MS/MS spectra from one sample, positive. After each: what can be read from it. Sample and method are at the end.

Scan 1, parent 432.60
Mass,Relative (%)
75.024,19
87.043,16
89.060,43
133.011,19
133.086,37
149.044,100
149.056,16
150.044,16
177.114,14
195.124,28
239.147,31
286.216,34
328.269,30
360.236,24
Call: Fragments with one fitting formula: 133.086 C6H13O3+, 89.060 C4H9O2+. Commonly read as 133.086 (polyethylene glycol unit), 89.060 (polyethylene glycol unit), though other structures fit. It comes off at 925 s.

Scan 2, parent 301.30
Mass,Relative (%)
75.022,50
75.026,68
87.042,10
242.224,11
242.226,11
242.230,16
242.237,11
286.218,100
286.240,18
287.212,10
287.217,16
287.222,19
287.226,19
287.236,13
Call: Unassigned. It comes off at 926 s.

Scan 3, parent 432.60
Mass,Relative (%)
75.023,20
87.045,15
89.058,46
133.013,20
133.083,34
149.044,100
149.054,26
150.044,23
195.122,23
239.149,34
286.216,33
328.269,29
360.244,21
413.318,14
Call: Fragments with one fitting formula: 87.045 C4H7O2+. It comes off at 927 s.

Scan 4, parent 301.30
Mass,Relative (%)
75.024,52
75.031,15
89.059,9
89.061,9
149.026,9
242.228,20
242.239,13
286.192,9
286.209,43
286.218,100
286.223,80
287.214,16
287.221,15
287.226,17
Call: Unknown. It comes off at 924 s.

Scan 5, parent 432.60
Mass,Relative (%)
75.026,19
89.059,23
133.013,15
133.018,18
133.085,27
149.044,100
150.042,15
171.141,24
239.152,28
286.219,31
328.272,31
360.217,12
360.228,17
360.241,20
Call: Not annotated. It comes off at 920 s.

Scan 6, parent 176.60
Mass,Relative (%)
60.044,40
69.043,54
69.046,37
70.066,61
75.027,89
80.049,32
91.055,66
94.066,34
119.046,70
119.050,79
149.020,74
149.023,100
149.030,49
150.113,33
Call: No annotation. It comes off at 925 s.

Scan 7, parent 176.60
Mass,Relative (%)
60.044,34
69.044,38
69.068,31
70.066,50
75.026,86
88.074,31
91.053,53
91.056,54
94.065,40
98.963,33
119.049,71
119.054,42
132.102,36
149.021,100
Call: Not annotated. It comes off at 926 s.

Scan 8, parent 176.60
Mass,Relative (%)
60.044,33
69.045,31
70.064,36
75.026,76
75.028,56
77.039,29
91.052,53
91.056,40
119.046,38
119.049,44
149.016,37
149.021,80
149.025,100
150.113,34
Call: Not annotated. It comes off at 924 s.

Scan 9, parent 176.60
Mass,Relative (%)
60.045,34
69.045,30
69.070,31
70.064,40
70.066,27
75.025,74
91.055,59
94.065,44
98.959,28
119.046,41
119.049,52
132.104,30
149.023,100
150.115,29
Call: No confident match or formula. It comes off at 923 s.

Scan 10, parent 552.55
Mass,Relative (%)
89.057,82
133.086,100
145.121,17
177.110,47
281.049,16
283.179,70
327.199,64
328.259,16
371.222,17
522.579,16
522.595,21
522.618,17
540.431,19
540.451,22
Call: Fragments with one fitting formula: 133.086 C6H13O3+. Commonly read as 133.086 (polyethylene glycol unit), though other structures fit. It comes off at 925 s.

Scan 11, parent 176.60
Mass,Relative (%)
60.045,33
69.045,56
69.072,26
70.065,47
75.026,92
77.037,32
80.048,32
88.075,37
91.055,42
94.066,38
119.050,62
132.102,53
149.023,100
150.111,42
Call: No confident match or formula. It comes off at 920 s.

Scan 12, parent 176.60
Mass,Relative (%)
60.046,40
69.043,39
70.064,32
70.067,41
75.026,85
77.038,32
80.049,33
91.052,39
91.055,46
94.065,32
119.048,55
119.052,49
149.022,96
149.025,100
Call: No annotation. It comes off at 922 s.

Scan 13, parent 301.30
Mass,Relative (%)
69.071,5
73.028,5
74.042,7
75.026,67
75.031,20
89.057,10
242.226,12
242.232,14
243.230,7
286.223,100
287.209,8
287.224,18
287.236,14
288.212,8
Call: Fragments with one fitting formula: 73.028 C3H5O2+. It comes off at 920 s.

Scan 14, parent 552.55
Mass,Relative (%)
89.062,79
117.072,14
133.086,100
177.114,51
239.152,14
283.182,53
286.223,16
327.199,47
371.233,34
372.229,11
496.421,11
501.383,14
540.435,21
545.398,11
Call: Fragments with one fitting formula: 133.086 C6H13O3+. Commonly read as 133.086 (polyethylene glycol unit), though other structures fit. It comes off at 920 s.

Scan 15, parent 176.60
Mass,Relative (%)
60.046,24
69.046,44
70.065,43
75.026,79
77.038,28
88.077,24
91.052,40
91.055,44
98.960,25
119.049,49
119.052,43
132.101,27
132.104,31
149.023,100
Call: Not annotated. It comes off at 927 s.

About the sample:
Organism listed for the study: Water
Method: in-house method, reversed-phase LC-HRMS
Material: drinking water passive sampler extract
